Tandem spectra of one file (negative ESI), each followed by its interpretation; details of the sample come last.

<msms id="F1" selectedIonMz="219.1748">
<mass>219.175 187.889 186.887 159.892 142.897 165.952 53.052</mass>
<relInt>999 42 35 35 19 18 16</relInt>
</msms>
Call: Likely inorganic or metal-containing ion. This scan alone may not settle the call. (p = 0.78). Eluted at 328 s. Energy setting: 21.5.

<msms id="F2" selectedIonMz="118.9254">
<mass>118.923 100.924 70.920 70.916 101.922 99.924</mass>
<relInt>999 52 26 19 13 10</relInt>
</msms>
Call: Likely inorganic or metal-containing ion. (p = 0.80). Eluted at 328 s. Energy setting: 21.5.

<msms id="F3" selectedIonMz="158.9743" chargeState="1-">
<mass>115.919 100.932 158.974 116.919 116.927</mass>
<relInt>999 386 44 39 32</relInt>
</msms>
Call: Likely inorganic or metal-containing ion. (p = 0.80). Eluted at 329 s. Energy setting: 21.5.

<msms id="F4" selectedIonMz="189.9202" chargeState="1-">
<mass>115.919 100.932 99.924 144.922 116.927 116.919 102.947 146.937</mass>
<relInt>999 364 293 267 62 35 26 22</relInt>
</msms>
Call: Likely inorganic or metal-containing ion. (p = 0.80). Eluted at 330 s. Energy setting: 21.5.

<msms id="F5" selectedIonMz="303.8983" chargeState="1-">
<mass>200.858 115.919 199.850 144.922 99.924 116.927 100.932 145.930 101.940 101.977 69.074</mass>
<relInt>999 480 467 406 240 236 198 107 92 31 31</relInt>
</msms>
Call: Likely inorganic or metal-containing ion. (p = 0.80). Eluted at 331 s. Energy setting: 21.5.

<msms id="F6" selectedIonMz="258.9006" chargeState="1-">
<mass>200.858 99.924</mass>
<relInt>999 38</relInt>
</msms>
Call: Likely inorganic or metal-containing ion. This scan alone may not settle the call. (p = 0.78). Eluted at 331 s. Energy setting: 21.5.

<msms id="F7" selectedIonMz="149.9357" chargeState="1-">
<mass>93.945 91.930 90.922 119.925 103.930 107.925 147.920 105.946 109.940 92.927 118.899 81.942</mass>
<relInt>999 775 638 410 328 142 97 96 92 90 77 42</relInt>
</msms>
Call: Likely inorganic or metal-containing ion. (p = 0.80). Eluted at 332 s. Energy setting: 21.5.

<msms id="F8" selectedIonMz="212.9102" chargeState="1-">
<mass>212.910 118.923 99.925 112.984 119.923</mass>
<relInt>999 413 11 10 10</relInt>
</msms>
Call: Likely inorganic or metal-containing ion. (p = 0.80). Eluted at 333 s. Energy setting: 21.5.

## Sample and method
Species: Solanum lycopersicum
Mass spectrometer: Thermo Q Exactive Plus Orbitrap
Study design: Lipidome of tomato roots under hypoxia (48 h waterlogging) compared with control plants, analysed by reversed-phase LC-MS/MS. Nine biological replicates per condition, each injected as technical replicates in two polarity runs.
Method: C30 reversed phase, negative mode
Strain: Moneymaker
Material: roots
Treatment: control (no waterlogging)
Extract: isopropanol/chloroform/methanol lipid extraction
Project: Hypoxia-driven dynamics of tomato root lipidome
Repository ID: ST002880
